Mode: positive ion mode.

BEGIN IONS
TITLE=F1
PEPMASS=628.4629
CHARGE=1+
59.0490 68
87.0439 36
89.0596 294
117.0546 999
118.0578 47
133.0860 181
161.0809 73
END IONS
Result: Tentatively CCCCCCCCCCCCOCCOCCOCCOCCOCCOCCOCCOCCOCC(=O)OC or a related isomer (C31H62O11, [M+NH4]+). Estimated probability 0.67. Elutes at 19.9 min.
Assigned peaks: 59.0490 C3H7O+ | 89.0596 C4H9O2+ | 117.0546 C5H9O3+ | 133.0860 C6H13O3+ | 161.0809 C7H13O4+
Chance of each structure for C31H62O11 [M+NH4]+: CCCCCCCCCCCCOCCOCCOCCOCCOCCOCCOCCOCCOCC(=O)OC (67%) | not listed (33%)

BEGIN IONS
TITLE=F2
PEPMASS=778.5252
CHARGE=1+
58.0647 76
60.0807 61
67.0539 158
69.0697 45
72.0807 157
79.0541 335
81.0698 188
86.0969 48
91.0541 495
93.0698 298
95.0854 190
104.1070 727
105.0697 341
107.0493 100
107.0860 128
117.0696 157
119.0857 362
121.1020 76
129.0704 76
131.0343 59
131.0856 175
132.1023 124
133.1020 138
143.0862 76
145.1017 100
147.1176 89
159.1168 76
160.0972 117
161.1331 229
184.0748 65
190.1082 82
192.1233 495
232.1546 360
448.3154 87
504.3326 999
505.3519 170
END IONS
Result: Small ions: 160.0972 C7H14NO3+, 159.1168 C12H15+, 132.1023 C6H14NO2+, 131.0856 C10H11+, 131.0343 C5H7O4+, 119.0857 C9H11+, 117.0696 C9H9+, 107.0860 C8H11+, 107.0493 C7H7O+, 105.0697 C8H9+, 104.1070 C5H14NO+, 95.0854 C7H11+, 93.0698 C7H9+, 91.0541 C7H7+, 81.0698 C6H9+, 79.0541 C6H7+, 72.0807 C4H10N+, 67.0539 C5H7+, 60.0807 C3H10N+, 58.0647 C3H8N+. Possible markers: 104.1070 (choline), 91.0541 (benzyl or tropylium). Elutes at 19.7 min.

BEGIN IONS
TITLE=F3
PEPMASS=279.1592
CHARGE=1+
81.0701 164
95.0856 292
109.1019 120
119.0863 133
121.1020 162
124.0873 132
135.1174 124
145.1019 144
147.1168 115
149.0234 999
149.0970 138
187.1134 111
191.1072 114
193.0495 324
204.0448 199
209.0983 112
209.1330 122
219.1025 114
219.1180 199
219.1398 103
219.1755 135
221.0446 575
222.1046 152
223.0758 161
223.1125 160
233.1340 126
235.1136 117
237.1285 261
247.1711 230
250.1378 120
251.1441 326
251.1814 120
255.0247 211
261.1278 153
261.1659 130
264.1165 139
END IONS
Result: Composition C16H23O4+; not identified further. Elutes at 19.3 min.

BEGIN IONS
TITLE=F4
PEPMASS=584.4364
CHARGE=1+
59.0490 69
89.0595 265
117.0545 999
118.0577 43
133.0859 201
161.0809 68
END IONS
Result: Tentatively CCCCCCCCCCCCOCCOCCOCCOCCOCCOCCOCCOCC(=O)OC or a related isomer (C29H58O10, [M+NH4]+). Likely class: Carboxylic acids and derivatives. Estimated probability 0.62. Elutes at 20.0 min.
Assigned peaks: 59.0490 C3H7O+ | 89.0595 C4H9O2+ | 117.0545 C5H9O3+ | 133.0859 C6H13O3+ | 161.0809 C7H13O4+
Chance of each structure for C29H58O10 [M+NH4]+: CCCCCCCCCCCCOCCOCCOCCOCCOCCOCCOCCOCC(=O)OC (62%) | not listed (38%)

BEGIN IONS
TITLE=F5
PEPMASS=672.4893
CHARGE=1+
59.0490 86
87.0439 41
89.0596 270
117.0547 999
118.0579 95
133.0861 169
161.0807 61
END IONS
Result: Tentatively CCCCCCCCCCCCOCCOCCOCCOCCOCCOCCOCCOCCOCCOCC(=O)OC or a related isomer (C33H66O12, [M+NH4]+). Likely class: Carboxylic acids and derivatives. Estimated probability 0.69. Elutes at 19.9 min.
Assigned peaks: 59.0490 C3H7O+ | 87.0439 C4H7O2+ | 89.0596 C4H9O2+ | 117.0547 C5H9O3+ | 133.0861 C6H13O3+ | 161.0807 C7H13O4+
Chance of each structure for C33H66O12 [M+NH4]+: CCCCCCCCCCCCOCCOCCOCCOCCOCCOCCOCCOCCOCCOCC(=O)OC (69%) | not listed (31%)

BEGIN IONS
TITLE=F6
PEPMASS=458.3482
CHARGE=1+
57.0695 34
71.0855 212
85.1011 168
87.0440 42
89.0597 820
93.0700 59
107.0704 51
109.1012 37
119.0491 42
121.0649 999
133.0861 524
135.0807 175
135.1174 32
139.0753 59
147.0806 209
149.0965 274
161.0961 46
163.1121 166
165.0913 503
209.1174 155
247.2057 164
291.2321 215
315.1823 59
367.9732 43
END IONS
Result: Tentatively CCCCCCCCCc1ccc(OCCOCCOCCOCCOCCO)cc1 or a related isomer (C25H44O6, [M+NH4]+). Estimated probability 0.51. Elutes at 19.5 min.
Assigned peaks: 71.0855 C5H11+ | 85.1011 C6H13+ | 87.0440 C4H7O2+ | 93.0700 C7H9+ | 107.0704 C4H11O3+ | 119.0491 C8H7O+ | 121.0649 C8H9O+ | 135.0807 C9H11O+ | 139.0753 C8H11O2+ | 147.0806 C10H11O+ | 149.0965 C10H13O+ | 161.0961 C11H13O+ | 163.1121 C11H15O+ | 165.0913 C10H13O2+ | 209.1174 C12H17O3+ | 247.2057 C17H27O+
Chance of each structure for C25H44O6 [M+NH4]+: CCCCCCCCCc1ccc(OCCOCCOCCOCCOCCO)cc1 (17%) | CCCCCCC(C)(C)c1ccc(OCCOCCOCCOCCOCCO)cc1 (13%) | not listed (70%)

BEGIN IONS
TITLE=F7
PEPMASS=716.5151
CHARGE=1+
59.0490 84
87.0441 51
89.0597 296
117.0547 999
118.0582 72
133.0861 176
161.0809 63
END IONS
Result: Tentatively CCCCCCCCCCCCOCCOCCOCCOCCOCCOCCOCCOCCOCCOCCOCC(=O)OC or a related isomer (C35H70O13, [M+NH4]+). Estimated probability 0.64. Elutes at 19.8 min.
Assigned peaks: 59.0490 C3H7O+ | 87.0441 C4H7O2+ | 89.0597 C4H9O2+ | 117.0547 C5H9O3+ | 133.0861 C6H13O3+ | 161.0809 C7H13O4+
Chance of each structure for C35H70O13 [M+NH4]+: CCCCCCCCCCCCOCCOCCOCCOCCOCCOCCOCCOCCOCCOCCOCC(=O)OC (64%) | not listed (36%)

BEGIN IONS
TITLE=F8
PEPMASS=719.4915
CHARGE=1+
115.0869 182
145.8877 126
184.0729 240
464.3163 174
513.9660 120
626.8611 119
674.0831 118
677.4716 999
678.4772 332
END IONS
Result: Ion formula probably C36H72NaO12+. Another ion of the same compound would help confirm this. Elutes at 19.6 min.

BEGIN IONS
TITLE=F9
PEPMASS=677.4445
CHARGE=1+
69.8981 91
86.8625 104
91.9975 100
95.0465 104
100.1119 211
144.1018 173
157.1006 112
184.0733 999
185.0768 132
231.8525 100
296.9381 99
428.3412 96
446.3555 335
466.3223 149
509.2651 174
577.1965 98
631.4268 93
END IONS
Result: Small ions: 144.1018 C7H14NO2+, 100.1119 C6H14N+. Elutes at 19.9 min.

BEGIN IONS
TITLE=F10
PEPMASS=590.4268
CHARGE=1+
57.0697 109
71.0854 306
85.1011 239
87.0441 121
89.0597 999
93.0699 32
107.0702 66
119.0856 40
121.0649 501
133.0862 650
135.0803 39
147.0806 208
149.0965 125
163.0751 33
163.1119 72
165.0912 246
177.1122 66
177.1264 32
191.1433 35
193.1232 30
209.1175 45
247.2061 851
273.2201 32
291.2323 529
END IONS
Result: Tentatively CCCCCCCCCc1ccc(OCCOCCOCCOCCOCCOCCOCCOCCO)cc1 or a related isomer (C31H56O9, [M+NH4]+). Estimated probability 0.52. Elutes at 19.4 min.
Assigned peaks: 57.0697 C4H9+ | 71.0854 C5H11+ | 85.1011 C6H13+ | 87.0441 C4H7O2+ | 107.0702 C4H11O3+ | 119.0856 C9H11+ | 121.0649 C8H9O+ | 147.0806 C10H11O+ | 149.0965 C10H13O+ | 163.1119 C11H15O+ | 165.0912 C10H13O2+ | 209.1175 C12H17O3+ | 247.2061 C17H27O+ | 291.2323 C19H31O2+
Chance of each structure for C31H56O9 [M+NH4]+: CCCCCCCCCc1ccc(OCCOCCOCCOCCOCCOCCOCCOCCO)cc1 (30%) | CCCCCCC(C)(C)c1ccc(OCCOCCOCCOCCOCCOCCOCCOCCO)cc1 (20%) | not listed (50%)

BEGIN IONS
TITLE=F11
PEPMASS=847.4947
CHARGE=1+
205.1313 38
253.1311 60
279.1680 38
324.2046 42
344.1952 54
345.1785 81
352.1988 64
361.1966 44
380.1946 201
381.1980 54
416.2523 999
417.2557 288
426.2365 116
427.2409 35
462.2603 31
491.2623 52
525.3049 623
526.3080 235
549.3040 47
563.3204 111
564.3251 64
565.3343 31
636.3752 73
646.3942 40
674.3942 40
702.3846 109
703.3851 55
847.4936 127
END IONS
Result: C44H68N6NaO9+; most likely C44H68N6O9 as [M+Na]+. No structure assigned. Estimated probability 0.81. Elutes at 19.6 min.
Assigned peaks: 253.1311 C14H18N2NaO+ | 324.2046 C18H27N3NaO+ | 344.1952 C17H27N3NaO3+ | 345.1785 C17H26N2NaO4+ | 380.1946 C20H27N3NaO3+ | 416.2523 C21H35N3NaO4+ | 426.2365 C22H33N3NaO4+ | 564.3251 C27H47N3NaO8+ | 636.3752 C35H50N5O6+ | 702.3846 C37H53N5NaO7+ loss of C7H15NO2 | 847.4936 C44H68N6NaO9+ precursor

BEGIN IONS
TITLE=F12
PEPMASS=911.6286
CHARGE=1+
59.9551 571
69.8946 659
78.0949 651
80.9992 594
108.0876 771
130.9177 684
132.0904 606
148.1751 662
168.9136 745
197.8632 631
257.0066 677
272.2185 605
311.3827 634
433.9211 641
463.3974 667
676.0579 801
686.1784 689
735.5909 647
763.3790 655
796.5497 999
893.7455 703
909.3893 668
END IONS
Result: Ion formula probably C45H92NaO16+. Another ion of the same compound would help confirm this. Elutes at 19.3 min.

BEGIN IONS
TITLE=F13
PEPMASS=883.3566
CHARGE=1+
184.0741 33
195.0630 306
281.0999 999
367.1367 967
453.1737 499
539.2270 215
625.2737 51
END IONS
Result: C40H60NaO20+; most likely C40H60O20 as [M+Na]+. No structure assigned. Estimated probability 0.78. Elutes at 19.4 min.
Assigned peaks: 195.0630 C8H12NaO4+ | 281.0999 C12H18NaO6+ | 367.1367 C16H24NaO8+ | 453.1737 C20H30NaO10+
Chance of each structure for C40H60O20 [M+Na]+: CC1CC(=O)OC(C)CC(=O)OC(C)CC(=O)OC(C)CC(=O)OC(C)CC(=O)OC(C)CC(=O)OC(C)CC(=O)OC(C)CC(=O)OC(C)CC(=O)OC(C)CC(=O)O1 (in silico) (11%) | not listed (89%)

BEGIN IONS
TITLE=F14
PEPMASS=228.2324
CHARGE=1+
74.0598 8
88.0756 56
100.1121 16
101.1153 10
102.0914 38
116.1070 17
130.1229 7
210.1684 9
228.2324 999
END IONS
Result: [M+H]+ of C14H29NO; probably Tetradecanamide, CCCCCCCCCCCCCC(N)=O or a near isomer. Estimated probability 0.80. Elutes at 19.3 min.
Assigned peaks: 74.0598 C3H8NO+ loss of C11H22 | 88.0756 C4H10NO+ loss of C10H20 | 100.1121 C6H14N+ loss of C8H16O | 102.0914 C5H12NO+ loss of C9H18 | 116.1070 C6H14NO+ loss of C8H16 | 130.1229 C7H16NO+ loss of C7H14 | 228.2324 C14H30NO+ precursor
Chance of each structure for C14H29NO [M+H]+: Tetradecanamide, CCCCCCCCCCCCCC(N)=O (80%) | not listed (20%)

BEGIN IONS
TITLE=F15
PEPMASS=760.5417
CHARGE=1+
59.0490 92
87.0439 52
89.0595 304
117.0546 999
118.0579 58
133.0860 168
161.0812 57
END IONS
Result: Tentatively CCCCCCCCCCCCOCCOCCOCCOCCOCCOCCOCCOCCOCCOCCOCCOCC(=O)OC or a related isomer (C37H74O14, [M+NH4]+). Estimated probability 0.50. Elutes at 19.8 min.
Assigned peaks: 59.0490 C3H7O+ | 87.0439 C4H7O2+ | 89.0595 C4H9O2+ | 117.0546 C5H9O3+ | 133.0860 C6H13O3+ | 161.0812 C7H13O4+
Chance of each structure for C37H74O14 [M+NH4]+: CCCCCCCCCCCCOCCOCCOCCOCCOCCOCCOCCOCCOCCOCCOCCOCC(=O)OC (31%) | not listed (69%)

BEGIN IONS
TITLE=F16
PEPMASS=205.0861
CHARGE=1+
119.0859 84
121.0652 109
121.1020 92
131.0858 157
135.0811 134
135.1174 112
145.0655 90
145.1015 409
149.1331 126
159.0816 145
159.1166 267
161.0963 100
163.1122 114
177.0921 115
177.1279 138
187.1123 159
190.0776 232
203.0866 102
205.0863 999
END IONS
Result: Composition C12H13O3+; not identified further. Elutes at 19.3 min.

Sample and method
Source given for the study: environmental samples
Mass spectrometer: Q Exactive
Preparation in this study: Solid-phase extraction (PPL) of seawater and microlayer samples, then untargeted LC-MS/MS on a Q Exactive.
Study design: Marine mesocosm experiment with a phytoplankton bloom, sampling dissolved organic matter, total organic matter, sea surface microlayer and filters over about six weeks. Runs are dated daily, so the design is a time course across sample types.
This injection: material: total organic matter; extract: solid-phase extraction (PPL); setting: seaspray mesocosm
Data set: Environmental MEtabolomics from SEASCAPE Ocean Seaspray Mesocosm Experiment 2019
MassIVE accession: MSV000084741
